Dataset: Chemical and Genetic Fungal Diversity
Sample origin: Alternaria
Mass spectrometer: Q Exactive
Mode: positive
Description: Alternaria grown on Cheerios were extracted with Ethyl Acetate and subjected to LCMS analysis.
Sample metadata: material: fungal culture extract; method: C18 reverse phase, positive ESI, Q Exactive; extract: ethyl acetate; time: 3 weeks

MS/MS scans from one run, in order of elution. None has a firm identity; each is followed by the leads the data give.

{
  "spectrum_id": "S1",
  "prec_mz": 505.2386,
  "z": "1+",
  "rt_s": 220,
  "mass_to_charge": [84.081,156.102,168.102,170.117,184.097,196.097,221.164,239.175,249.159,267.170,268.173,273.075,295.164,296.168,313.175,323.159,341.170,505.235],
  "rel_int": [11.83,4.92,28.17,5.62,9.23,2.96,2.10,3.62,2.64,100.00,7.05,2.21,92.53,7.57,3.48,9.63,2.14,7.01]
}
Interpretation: Ranked ion formulas (unconfirmed): C23H41N2O6S2+ 0.57. The first would be C23H40N2O6S2 as [M+H]+. If C23H41N2O6S2+: assigned ions: 323.159 C16H23N2O5+, 295.164 C15H23N2O4+, 267.170 C14H23N2O3+, 184.097 C9H14NO3+, 170.117 C9H16NO2+, 168.102 C9H14NO2+, 156.102 C8H14NO2+, 84.081 C5H10N+.

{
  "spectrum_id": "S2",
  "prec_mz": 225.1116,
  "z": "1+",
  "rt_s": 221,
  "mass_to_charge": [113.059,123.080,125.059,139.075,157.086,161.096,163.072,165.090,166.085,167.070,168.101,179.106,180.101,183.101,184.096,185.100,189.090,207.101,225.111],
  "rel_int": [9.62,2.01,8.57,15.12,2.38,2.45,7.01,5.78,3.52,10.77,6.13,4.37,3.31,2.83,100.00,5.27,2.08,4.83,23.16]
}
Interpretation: Ion C12H17O4+, likely [M+H]+ of C12H16O4; structure open. Much of the strong signal is not assigned to this ion.

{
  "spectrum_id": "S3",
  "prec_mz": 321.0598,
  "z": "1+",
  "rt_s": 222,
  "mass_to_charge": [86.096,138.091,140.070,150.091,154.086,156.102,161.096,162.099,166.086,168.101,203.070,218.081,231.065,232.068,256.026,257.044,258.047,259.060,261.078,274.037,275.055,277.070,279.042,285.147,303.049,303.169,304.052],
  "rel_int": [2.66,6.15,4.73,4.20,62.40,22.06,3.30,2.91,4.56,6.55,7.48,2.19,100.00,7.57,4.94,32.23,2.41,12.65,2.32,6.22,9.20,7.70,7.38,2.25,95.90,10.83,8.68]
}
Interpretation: Tentatively alternarian acid, COc1cc(O)c(C(=O)O)c(-c2c(C)cc(C(=O)O)oc2=O)c1 or a related isomer (C15H12O8, [M+H]+).
Peak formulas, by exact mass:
- 303.049 C15H11O7+ loss of H2O
- 277.070 C14H13O6+ loss of CO2
- 275.055 C14H11O6+ loss of CH2O2
- 259.060 C14H11O5+ loss of CH2O3
- 257.044 C14H9O5+ loss of CH2O2 + H2O
- 231.065 C13H11O4+ loss of C2H2O4
- 203.070 C12H11O3+ loss of C3H2O5

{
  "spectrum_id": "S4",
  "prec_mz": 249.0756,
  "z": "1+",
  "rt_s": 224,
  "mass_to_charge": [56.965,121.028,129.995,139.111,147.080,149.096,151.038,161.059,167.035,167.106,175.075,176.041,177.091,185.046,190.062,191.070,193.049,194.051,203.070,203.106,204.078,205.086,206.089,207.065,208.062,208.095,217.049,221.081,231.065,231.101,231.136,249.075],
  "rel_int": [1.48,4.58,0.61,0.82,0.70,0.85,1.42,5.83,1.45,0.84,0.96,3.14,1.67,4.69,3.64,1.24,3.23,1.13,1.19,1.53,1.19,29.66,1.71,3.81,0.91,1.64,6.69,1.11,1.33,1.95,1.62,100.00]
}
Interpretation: Ion C13H13O5+, likely [M+H]+ of C13H12O5; structure open.
Peak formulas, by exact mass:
- 249.075 C13H13O5+ (precursor)
- 231.065 C13H11O4+ loss of H2O
- 217.049 C12H9O4+ loss of CH4O
- 207.065 C11H11O4+ loss of C2H2O
- 205.086 C12H13O3+ loss of CO2
- 203.070 C12H11O3+ loss of CH2O2
- 193.049 C10H9O4+ loss of C3H4O
- 191.070 C11H11O3+ loss of C2H2O2
- 190.062 C11H10O3+•
- 177.091 C11H13O2+ loss of C2O3
- 161.059 C10H9O2+ loss of C3H4O3
- 151.038 C8H7O3+ loss of C5H6O2
- 121.028 C7H5O2+ loss of C6H8O3

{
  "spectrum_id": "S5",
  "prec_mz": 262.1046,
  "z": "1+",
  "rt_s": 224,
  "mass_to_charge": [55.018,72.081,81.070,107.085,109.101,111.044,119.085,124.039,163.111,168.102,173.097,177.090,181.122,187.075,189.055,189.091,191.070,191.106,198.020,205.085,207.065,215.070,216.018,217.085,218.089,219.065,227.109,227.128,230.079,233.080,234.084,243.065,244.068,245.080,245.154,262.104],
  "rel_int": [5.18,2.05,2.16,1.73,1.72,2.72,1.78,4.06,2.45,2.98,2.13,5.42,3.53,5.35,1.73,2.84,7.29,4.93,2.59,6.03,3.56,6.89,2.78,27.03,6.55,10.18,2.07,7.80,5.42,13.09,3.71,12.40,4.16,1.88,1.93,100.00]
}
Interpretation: Ion formula probably C12H17NNaO4+. This scan alone may not settle the call.

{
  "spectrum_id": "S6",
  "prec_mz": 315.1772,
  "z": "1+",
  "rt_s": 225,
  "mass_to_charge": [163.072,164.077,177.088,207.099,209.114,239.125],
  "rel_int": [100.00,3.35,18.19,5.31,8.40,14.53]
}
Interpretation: Ion formula probably C12H23N6O4+. This ion alone may not settle the call.
Peak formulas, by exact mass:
- 239.125 C9H15N6O2+ loss of C3H8O2
- 209.114 C8H13N6O+ loss of C4H10O3
- 163.072 C6H7N6+ loss of C6H16O4

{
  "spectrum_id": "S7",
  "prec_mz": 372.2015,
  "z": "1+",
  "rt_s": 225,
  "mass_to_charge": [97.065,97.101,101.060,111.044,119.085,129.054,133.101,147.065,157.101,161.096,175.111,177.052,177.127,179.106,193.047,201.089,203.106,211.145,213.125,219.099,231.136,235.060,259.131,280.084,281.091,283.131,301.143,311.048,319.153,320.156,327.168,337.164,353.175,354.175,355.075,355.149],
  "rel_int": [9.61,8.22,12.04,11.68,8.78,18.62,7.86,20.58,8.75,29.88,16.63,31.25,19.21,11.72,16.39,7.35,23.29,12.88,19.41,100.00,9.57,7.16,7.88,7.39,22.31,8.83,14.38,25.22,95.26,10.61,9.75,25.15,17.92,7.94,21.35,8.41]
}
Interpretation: Ion C18H30NO7+, likely [M+NH4]+ of C18H26O7; structure open.
Peak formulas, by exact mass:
- 337.164 C18H25O6+ loss of H2O + NH3
- 319.153 C18H23O5+ loss of 2 H2O + NH3
- 301.143 C18H21O4+ loss of H9NO3
- 203.106 C13H15O2+ loss of C5H15NO5
- 179.106 C11H15O2+ loss of C7H15NO5
- 177.127 C12H17O+ loss of C6H13NO6
- 175.111 C12H15O+ loss of C6H15NO6
- 161.096 C11H13O+
- 157.101 C12H13+
- 147.065 C6H11O4+
- 133.101 C10H13+
- 129.054 C6H9O3+
- 119.085 C9H11+
- 111.044 C6H7O2+
- 101.060 C5H9O2+
- 97.101 C7H13+
- 97.065 C6H9O+

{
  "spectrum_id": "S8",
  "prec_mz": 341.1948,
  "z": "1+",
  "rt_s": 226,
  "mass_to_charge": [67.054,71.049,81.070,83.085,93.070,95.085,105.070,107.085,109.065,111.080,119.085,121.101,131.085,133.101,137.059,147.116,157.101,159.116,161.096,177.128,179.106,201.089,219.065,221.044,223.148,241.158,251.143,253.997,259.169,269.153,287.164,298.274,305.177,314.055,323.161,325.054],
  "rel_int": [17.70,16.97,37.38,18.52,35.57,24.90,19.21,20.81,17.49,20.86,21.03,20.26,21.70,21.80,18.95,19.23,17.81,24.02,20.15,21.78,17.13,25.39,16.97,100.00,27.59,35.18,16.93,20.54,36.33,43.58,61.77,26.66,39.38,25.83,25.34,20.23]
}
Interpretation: Losses from the precursor: 3 H2O to 287.164. By mass alone: 159.116 C12H15+, 157.101 C12H13+, 147.116 C11H15+, 137.059 C8H9O2+, 133.101 C10H13+, 131.085 C10H11+, 119.085 C9H11+, 111.080 C7H11O+, 109.065 C7H9O+, 107.085 C8H11+, 105.070 C8H9+, 95.085 C7H11+, 93.070 C7H9+, 83.085 C6H11+, 81.070 C6H9+, 71.049 C4H7O+, 67.054 C5H7+.

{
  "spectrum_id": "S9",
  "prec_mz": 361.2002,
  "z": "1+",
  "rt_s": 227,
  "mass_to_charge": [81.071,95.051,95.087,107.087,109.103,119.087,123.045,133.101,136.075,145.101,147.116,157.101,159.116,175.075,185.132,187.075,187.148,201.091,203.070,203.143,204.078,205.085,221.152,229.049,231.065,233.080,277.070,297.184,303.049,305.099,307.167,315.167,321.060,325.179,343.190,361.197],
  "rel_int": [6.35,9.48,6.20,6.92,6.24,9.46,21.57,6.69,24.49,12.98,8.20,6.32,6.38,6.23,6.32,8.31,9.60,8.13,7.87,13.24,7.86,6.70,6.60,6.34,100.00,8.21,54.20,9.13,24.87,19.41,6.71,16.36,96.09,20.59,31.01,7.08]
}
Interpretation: The ion is C21H29O5+.

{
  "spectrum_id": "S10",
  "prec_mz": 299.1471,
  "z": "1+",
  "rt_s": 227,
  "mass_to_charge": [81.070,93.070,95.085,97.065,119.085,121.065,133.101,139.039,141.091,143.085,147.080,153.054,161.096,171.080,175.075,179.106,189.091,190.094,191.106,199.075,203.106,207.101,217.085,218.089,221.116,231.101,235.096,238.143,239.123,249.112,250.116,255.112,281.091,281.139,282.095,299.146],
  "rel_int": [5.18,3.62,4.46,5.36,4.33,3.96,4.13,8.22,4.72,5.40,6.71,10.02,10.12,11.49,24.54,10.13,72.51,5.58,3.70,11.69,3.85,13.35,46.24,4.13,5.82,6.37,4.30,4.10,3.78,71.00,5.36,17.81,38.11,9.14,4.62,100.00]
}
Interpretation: By mass alone: 153.054 C8H9O3+, 143.085 C11H11+, 141.091 C8H13O2+, 139.039 C7H7O3+, 133.101 C10H13+, 121.065 C8H9O+, 119.085 C9H11+, 97.065 C6H9O+, 95.085 C7H11+, 81.070 C6H9+.

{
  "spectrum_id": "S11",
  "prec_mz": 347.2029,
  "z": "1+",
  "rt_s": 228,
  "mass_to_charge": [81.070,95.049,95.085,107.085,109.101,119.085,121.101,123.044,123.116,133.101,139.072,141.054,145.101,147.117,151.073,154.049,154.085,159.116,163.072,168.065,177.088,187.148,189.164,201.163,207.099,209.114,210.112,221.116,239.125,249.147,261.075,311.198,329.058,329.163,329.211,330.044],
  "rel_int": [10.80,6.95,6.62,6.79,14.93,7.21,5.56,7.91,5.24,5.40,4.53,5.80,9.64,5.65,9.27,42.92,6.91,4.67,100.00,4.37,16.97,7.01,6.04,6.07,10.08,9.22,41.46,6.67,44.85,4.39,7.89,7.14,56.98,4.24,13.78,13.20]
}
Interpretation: Ion C13H27N6O5+, likely [M+H]+ of C13H26N6O5; structure open.
Peak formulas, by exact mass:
- 177.088 C7H9N6+ loss of C6H18O5
- 168.065 C8H10NO3+ loss of C5H17N5O2
- 163.072 C6H7N6+ loss of C7H20O5
- 154.085 C8H12NO2+ loss of C5H15N5O3
- 154.049 C7H8NO3+ loss of C6H19N5O2
- 141.054 C7H9O3+
- 123.116 C9H15+
- 123.044 C7H7O2+
- 119.085 C9H11+
- 109.101 C8H13+
- 107.085 C8H11+
- 95.085 C7H11+
- 95.049 C6H7O+
- 81.070 C6H9+
Structure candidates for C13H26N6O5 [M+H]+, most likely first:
- COCNc1nc(N(COC)COC)nc(N(COC)COC)n1, p=0.43
- other, p=0.57

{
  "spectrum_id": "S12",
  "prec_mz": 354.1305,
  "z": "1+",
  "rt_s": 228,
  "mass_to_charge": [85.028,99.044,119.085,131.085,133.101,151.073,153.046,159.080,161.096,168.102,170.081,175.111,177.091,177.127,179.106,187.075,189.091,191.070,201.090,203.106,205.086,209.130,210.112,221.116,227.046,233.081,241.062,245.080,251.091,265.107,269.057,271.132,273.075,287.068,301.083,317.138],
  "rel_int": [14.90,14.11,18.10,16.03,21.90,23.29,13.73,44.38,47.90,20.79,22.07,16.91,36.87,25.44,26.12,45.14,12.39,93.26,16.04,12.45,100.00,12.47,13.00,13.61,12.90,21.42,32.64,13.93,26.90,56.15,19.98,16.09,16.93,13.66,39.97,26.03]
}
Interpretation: Likely calcium adduct ion: CaC11H26N2O8+.

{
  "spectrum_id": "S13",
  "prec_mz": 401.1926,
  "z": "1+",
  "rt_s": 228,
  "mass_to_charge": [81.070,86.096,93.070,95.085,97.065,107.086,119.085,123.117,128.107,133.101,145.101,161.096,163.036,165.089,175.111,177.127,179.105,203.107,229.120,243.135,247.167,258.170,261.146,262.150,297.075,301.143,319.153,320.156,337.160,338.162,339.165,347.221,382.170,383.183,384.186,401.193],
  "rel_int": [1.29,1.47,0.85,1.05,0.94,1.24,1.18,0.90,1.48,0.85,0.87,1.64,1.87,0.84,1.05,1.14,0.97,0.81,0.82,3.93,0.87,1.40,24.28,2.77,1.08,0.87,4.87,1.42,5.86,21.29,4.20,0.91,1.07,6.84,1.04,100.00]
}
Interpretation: Ion C21H30NaO6+, likely [M+Na]+ of C21H30O6; structure open. This scan alone may not settle the call.
Peak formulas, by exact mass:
- 401.193 C21H30NaO6+ (precursor)
- 383.183 C21H28NaO5+ loss of H2O
- 319.153 C18H23O5+ loss of C3H7NaO
- 261.146 C14H22NaO3+ loss of C7H8O3
- 243.135 C14H20NaO2+ loss of C7H10O4
- 177.127 C12H17O+
- 175.111 C12H15O+
- 163.036 C7H8NaO3+
- 161.096 C11H13O+
- 119.085 C9H11+
- 107.086 C8H11+
- 95.085 C7H11+
- 81.070 C6H9+

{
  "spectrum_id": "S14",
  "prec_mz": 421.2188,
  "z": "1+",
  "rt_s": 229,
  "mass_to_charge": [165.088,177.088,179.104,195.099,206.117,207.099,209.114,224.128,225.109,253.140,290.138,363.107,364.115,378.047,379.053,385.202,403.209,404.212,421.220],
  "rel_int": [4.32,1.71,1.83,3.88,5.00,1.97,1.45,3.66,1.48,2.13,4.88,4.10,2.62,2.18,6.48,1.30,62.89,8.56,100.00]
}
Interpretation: Ion C21H34NaO7+, likely [M+Na]+ of C21H34O7; structure open.
Peak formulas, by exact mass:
- 421.220 C21H34NaO7+ (precursor)
- 403.209 C21H32NaO6+ loss of H2O
- 195.099 C9H16NaO3+
- 165.088 C8H14NaO2+

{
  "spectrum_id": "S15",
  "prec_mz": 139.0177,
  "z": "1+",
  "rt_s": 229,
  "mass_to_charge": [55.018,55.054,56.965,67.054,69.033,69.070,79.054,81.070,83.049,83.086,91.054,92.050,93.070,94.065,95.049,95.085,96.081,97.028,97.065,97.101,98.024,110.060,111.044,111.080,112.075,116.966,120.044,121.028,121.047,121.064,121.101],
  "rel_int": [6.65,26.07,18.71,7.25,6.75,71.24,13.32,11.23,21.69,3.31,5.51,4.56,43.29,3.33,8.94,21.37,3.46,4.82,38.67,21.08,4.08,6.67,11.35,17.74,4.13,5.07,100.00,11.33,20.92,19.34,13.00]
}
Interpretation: Likely calcium adduct ion: CaC4H7N2O+. This scan alone may not settle the call.
